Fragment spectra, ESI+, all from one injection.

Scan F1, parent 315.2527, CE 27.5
55.0545 21 C4H7+
67.0543 84 C5H7+
69.0698 25 C5H9+
71.0854 29 C5H11+
79.0541 22 C6H7+
81.0697 100 C6H9+
85.1010 17 C6H13+
91.0541 24 C7H7+
93.0697 24 C7H9+
95.0853 69 C7H11+
107.0855 18 C8H11+
109.1010 19 C8H13+
113.0959 19 C7H13O+
279.2311 38 C18H31O2+ (2 H2O lost)
Call: C18H35O4+; most likely C18H34O4 as [M+H]+. No structure assigned. Class: Fatty Acyls.

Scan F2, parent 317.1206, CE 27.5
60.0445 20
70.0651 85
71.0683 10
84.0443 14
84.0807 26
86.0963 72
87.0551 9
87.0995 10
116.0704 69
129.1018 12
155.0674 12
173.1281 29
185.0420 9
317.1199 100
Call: Neutral losses: C6H10O5 to 155.0674. Small ions: 129.1018 C6H13N2O+, 116.0704 C5H10NO2+, 87.0551 C3H7N2O+, 86.0963 C5H12N+, 84.0807 C5H10N+, 84.0443 C4H6NO+, 70.0651 C4H8N+, 60.0445 C2H6NO+. Candidate ion formulas, none certain: C10H17N6O6+ 0.14.

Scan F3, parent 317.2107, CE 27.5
91.0540 11 C7H7+
105.0697 3
107.0490 4 C7H7O+
117.0696 3
119.0853 22 C9H11+
129.0701 3
132.0566 12 C9H8O+•
147.0802 100 C10H11O+
149.0957 3
159.0797 3
161.0960 3
173.0960 4
187.1112 5 C13H15O+
211.1114 7
Call: C20H29O3+; most likely C20H28O3 as [M+H]+. No structure assigned.

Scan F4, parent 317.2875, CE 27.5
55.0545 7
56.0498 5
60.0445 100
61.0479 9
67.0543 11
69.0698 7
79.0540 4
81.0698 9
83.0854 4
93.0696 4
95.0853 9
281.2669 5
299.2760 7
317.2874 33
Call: Small ions: 95.0853 C7H11+, 81.0698 C6H9+, 69.0698 C5H9+, 67.0543 C5H7+, 60.0445 C2H6NO+, 56.0498 C3H6N+, 55.0545 C4H7+.

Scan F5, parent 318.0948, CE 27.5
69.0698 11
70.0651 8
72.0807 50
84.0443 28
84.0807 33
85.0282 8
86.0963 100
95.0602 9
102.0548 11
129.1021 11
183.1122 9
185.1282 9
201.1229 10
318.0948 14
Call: Small ions: 129.1021 C6H13N2O+, 102.0548 C4H8NO2+, 95.0602 C5H7N2+, 86.0963 C5H12N+, 85.0282 C4H5O2+, 84.0807 C5H10N+, 84.0443 C4H6NO+, 72.0807 C4H10N+, 70.0651 C4H8N+, 69.0698 C5H9+.

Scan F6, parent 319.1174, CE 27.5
116.9858 14
130.0648 10
132.0806 18
134.9961 11
137.0593 13 C8H9O2+
141.0545 10 C7H9O3+
144.0807 12
149.0594 100 C9H9O2+
151.0388 99 C8H7O3+
151.0503 17
159.0914 21
160.0952 12
177.0542 70 C10H9O3+
181.0640 15 C13H9O+
Call: C17H19O6+; most likely C17H18O6 as [M+H]+. No structure assigned.
Candidates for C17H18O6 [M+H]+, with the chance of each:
24% Erone, COc1cc(C(=O)C(CO)Oc2ccccc2OC)ccc1O
19% COc1cc(C(=O)C(CO)c2ccc(O)c(OC)c2)ccc1O
9% COc1ccc(C(=O)C(O)Cc2ccc(O)c(OC)c2)c(O)c1
48% none of these

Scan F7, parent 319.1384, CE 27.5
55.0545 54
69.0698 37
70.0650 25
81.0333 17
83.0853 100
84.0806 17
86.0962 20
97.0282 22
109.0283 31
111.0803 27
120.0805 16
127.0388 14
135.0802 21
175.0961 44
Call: Small ions: 135.0802 C9H11O+, 127.0388 C6H7O3+, 120.0805 C8H10N+, 111.0803 C7H11O+, 109.0283 C6H5O2+, 97.0282 C5H5O2+, 86.0962 C5H12N+, 84.0806 C5H10N+, 83.0853 C6H11+, 81.0333 C5H5O+, 70.0650 C4H8N+, 69.0698 C5H9+, 55.0545 C4H7+.

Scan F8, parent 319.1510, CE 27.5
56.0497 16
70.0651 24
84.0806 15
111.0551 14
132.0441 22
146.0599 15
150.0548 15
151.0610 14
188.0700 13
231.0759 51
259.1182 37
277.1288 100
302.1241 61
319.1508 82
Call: Neutral losses: NH3 to 302.1241. Candidate ion formulas, none certain: C14H19N6O3+ 0.78. The first would be C14H18N6O3 as [M+H]+. Assuming C14H19N6O3+: assigned ions: 302.1241 C14H16N5O3+, 277.1288 C13H17N4O3+, 259.1182 C13H15N4O2+, 231.0759 C12H11N2O3+, 188.0700 C11H10NO2+, 151.0610 C6H7N4O+, 150.0548 C8H8NO2+, 146.0599 C9H8NO+, 132.0441 C8H6NO+, 111.0551 C5H7N2O+, 84.0806 C5H10N+, 70.0651 C4H8N+, 56.0497 C3H6N+.

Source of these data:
Study organism: Manihot esculenta
MS platform: Q Exactive
Study: Reference metabolome of Manihot esculenta, several tissues, redundant spectra removed
